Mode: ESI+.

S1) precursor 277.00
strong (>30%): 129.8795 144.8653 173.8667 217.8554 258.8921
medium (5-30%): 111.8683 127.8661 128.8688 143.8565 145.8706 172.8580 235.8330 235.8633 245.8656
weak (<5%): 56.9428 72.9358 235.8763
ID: Likely inorganic or metal-containing ion. Confidence 0.80. Eluted at 2 s.

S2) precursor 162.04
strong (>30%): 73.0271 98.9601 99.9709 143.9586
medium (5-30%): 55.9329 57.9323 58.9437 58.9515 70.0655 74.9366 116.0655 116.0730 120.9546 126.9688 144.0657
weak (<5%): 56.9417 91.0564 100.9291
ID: No formula scored well. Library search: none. Eluted at 3 s.

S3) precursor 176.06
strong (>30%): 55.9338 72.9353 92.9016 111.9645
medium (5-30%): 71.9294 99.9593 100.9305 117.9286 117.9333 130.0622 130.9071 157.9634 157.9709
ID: Likely inorganic or metal-containing ion. Confidence 0.80. Eluted at 3 s.

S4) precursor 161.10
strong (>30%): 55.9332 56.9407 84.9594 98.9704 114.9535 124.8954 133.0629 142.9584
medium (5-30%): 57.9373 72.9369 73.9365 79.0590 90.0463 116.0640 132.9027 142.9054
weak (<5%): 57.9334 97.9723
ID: Likely inorganic or metal-containing ion. Confidence 0.80. Eluted at 4 s.

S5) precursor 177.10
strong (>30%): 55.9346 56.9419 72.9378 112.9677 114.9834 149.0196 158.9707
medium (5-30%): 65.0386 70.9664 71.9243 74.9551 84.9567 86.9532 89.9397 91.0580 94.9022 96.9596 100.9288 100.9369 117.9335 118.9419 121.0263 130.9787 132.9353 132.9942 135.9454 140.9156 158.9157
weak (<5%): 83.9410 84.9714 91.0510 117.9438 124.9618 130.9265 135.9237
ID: Likely inorganic or metal-containing ion. Confidence 0.80. Eluted at 4 s.

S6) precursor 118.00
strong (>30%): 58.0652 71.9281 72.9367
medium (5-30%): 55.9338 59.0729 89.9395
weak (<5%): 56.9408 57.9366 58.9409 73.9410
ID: Likely inorganic or metal-containing ion. Confidence 0.80. Eluted at 7 s.

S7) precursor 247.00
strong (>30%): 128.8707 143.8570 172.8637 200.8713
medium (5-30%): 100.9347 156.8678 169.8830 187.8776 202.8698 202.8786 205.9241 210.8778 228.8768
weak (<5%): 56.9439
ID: Likely inorganic or metal-containing ion. Confidence 0.80. Eluted at 8 s.

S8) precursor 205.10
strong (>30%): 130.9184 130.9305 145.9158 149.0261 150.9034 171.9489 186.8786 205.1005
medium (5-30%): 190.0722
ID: Likely inorganic or metal-containing ion. A better scan would help confirm this. Confidence 0.78. The spectrum may be mixed. Eluted at 9 s.

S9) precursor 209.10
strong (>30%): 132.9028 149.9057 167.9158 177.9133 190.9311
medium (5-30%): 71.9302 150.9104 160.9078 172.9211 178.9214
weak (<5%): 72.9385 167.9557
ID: Likely inorganic or metal-containing ion. Confidence 0.80. Eluted at 10 s.

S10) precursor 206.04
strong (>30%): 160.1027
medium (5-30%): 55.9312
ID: Likely inorganic or metal-containing ion. A better scan would help confirm this. Confidence 0.78. Eluted at 11 s.

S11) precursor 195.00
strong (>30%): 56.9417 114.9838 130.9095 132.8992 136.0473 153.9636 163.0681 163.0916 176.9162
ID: Likely inorganic or metal-containing ion. A better scan would help confirm this. Confidence 0.78. Eluted at 12 s.

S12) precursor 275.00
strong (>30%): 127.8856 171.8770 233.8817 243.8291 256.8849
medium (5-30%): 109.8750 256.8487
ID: Likely inorganic or metal-containing ion. A better scan would help confirm this. Confidence 0.78. Eluted at 13 s.

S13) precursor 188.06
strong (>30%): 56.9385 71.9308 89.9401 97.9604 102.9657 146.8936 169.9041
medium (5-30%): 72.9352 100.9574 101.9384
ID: Likely inorganic or metal-containing ion. A better scan would help confirm this. Confidence 0.78. Eluted at 13 s.

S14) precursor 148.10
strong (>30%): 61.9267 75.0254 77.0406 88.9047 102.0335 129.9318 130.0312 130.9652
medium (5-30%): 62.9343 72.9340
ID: Likely inorganic or metal-containing ion. A better scan would help confirm this. Confidence 0.78. Eluted at 14 s.

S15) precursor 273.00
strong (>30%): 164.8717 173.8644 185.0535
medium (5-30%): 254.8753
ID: Likely inorganic or metal-containing ion. A better scan would help confirm this. Confidence 0.78. Eluted at 16 s.

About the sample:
Sample origin: Mus musculus
Mass spectrometer: ABI Sciex 5600 TripleTOF
Preparation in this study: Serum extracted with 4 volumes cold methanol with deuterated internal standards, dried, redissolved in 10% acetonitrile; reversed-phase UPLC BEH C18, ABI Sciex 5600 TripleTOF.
Sample: treatment: none (chow diet); material: serum; genotype: Ahr knockout (Ahr-/-); chromatography: Reversed phase; ACQUITY UPLC BEH C18 (100 x 2.1mm,1.7um)
Title: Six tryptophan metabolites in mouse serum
